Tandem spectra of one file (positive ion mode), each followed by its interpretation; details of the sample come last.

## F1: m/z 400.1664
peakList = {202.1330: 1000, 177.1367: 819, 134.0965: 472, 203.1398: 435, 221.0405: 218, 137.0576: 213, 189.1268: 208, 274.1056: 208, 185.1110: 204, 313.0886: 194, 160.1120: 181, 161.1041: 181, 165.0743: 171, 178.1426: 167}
Formula candidates: C21H26N3O3S+, score 0.17. It comes off at 3.7 min.

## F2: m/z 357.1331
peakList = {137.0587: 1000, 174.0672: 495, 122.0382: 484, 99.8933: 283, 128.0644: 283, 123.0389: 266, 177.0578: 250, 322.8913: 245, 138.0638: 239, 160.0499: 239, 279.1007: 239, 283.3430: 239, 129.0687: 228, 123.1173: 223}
Tentative composition C20H21O6+. It comes off at 4.1 min.
Chance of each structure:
Nortrachelogenin, COc1cc(CC2COC(=O)C2(O)Cc2ccc(O)c(OC)c2)ccc1O as [M+H-H2O]+ (30%)
Hydroxymatairesinol, COc1cc(CC2C(=O)OCC2C(O)c2ccc(O)c(OC)c2)ccc1O as [M+H-H2O]+ (5%)
Acutissimalignan b, COc1cc(C=C2C(=O)OCC2Cc2ccc(O)c(OC)c2)ccc1O as [M+H]+ (4%)
something else (61%)
Peak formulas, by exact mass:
123.1173 C9H15+
129.0687 C10H9+
137.0587 C8H9O2+
279.1007 C18H15O3+ loss of C2H6O3

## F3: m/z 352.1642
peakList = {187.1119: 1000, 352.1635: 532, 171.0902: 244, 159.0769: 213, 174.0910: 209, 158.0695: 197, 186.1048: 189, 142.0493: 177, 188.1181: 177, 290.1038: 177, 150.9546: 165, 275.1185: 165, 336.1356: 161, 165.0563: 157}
Tentative composition C20H22N3O3+. This ion alone may not settle the call. It comes off at 3.7 min.
Peak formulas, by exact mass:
142.0493 C6H8NO3+
159.0769 C6H11N2O3+
165.0563 C9H9O3+
174.0910 C11H12NO+
187.1119 C13H15O+
275.1185 C18H15N2O+ loss of C2H7NO2
336.1356 C19H18N3O3+ loss of CH4
352.1635 C20H22N3O3+ (precursor)

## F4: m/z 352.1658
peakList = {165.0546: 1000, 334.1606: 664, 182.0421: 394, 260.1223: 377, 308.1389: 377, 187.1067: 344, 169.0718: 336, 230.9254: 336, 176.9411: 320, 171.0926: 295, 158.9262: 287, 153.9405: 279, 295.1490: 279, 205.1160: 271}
Tentative composition C20H22N3O3+. It comes off at 3.7 min.

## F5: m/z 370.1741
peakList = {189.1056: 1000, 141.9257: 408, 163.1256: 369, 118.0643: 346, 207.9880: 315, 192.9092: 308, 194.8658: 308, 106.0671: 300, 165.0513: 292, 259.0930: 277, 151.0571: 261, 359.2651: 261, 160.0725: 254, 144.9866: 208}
The ion is C20H24N3O4+. A better scan would help confirm this. Some main peaks are unassigned, so the spectrum may be mixed. It comes off at 3.6 min.

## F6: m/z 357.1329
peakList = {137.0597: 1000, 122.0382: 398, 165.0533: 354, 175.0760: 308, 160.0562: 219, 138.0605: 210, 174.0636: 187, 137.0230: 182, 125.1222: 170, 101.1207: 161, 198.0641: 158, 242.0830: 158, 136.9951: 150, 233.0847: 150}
Tentative composition C20H21O6+. A better scan would help confirm this. Some main peaks are unassigned, so the spectrum may be mixed. It comes off at 4.3 min.

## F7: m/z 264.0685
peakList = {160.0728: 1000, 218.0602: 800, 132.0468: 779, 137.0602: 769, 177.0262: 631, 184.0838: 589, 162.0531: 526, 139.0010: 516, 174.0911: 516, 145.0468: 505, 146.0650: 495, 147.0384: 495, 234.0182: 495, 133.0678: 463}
Tentative composition C13H14NO3S+. A better scan would help confirm this. Some main peaks are unassigned, so the spectrum may be mixed. It comes off at 4.3 min.

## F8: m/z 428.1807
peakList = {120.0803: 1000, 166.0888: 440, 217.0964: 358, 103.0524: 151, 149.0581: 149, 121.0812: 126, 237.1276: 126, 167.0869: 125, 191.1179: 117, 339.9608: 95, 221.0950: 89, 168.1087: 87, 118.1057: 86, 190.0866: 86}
Tentative composition C22H26N3O6+. It comes off at 4.2 min.
Chance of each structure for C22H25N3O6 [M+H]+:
NC(CC(=O)NC(Cc1ccccc1)C(=O)NC(Cc1ccccc1)C(=O)O)C(=O)O (15%)
Asp-Phe-Phe, NC(CC(=O)O)C(=O)NC(Cc1ccccc1)C(=O)NC(Cc1ccccc1)C(=O)O (13%)
Phe-Asp-Phe, NC(Cc1ccccc1)C(=O)NC(CC(=O)O)C(=O)NC(Cc1ccccc1)C(=O)O (8%)
Phe-Phe-Asp, NC(Cc1ccccc1)C(=O)NC(Cc1ccccc1)C(=O)NC(CC(=O)O)C(=O)O (4%)
something else (60%)
Peak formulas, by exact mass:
103.0524 C3H7N2O2+
120.0803 C8H10N+
167.0869 C13H11+
190.0866 C11H12NO2+
191.1179 C11H15N2O+
217.0964 C12H13N2O2+
237.1276 C17H17O+

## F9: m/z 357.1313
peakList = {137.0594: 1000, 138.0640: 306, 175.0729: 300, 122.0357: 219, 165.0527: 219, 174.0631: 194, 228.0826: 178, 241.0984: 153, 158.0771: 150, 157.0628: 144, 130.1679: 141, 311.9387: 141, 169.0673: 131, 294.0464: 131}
Tentative composition C20H21O6+. Some main peaks are unassigned, so the spectrum may be mixed. It comes off at 4.3 min.

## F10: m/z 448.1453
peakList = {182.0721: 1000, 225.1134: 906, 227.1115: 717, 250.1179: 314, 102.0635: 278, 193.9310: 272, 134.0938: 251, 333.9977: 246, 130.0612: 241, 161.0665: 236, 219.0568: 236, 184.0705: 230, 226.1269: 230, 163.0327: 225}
Unknown. It comes off at 4.0 min.

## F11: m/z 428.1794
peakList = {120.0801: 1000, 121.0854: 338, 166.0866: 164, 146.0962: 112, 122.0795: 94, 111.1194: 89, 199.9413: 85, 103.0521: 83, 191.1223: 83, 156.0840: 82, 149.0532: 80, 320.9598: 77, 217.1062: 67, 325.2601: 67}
Tentative composition C22H26N3O6+. A better scan would help confirm this. It comes off at 4.2 min.
Peak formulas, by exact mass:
103.0521 C3H7N2O2+
120.0801 C8H10N+
146.0962 C10H12N+
166.0866 C9H12NO2+

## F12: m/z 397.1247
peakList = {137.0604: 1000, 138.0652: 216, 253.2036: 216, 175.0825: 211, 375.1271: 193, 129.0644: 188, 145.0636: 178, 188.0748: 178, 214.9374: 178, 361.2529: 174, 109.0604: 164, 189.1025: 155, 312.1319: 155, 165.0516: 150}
Tentative composition C20H22NaO7+. It comes off at 4.2 min.

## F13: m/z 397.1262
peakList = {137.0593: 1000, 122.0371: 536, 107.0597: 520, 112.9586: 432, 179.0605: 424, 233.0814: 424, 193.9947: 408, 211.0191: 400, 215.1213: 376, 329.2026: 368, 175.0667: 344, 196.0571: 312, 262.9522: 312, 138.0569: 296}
The ion is C20H22NaO7+. This ion alone may not settle the call. Some main peaks are unassigned, so the spectrum may be mixed. It comes off at 4.3 min.

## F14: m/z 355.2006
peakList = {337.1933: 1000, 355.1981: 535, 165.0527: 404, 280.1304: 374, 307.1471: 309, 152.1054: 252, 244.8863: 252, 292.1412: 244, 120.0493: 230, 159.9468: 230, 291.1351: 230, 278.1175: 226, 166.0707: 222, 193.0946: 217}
Tentative composition C21H27N2O3+. It comes off at 3.8 min.

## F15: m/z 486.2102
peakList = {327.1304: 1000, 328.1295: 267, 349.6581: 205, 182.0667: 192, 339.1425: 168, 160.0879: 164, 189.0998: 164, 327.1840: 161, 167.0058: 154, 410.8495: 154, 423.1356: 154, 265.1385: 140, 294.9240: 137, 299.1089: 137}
[M+Na]+ of C25H29N5O4; a weak lead is CC(C)CC(NC(=O)N1CCn2c1nc1ccccc12)C(=O)NC(Cc1ccccc1)C(=O)O or something close to it. It comes off at 4.2 min.
Chance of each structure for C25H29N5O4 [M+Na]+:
CC(C)CC(NC(=O)N1CCn2c1nc1ccccc12)C(=O)NC(Cc1ccccc1)C(=O)O (43%)
something else (57%)
Peak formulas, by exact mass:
160.0879 C9H10N3+
167.0058 C4H4N2NaO4+
327.1304 C16H20N2NaO4+

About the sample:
MS platform: maXis
Method: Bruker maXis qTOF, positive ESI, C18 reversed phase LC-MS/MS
Material: natural product library compound MLS001146619
Run type: standard
Study: NIH Natural Products Library
